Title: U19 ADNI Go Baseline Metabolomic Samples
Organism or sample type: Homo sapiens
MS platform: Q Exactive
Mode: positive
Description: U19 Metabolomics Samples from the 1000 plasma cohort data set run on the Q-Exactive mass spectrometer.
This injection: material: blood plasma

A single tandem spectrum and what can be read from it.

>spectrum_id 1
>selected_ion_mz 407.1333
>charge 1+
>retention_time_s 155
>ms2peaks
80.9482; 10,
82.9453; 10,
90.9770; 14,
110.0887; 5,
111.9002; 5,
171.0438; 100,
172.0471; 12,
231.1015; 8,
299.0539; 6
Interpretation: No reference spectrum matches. Tentative formulas, best first: C20H23O9+ 0.42.
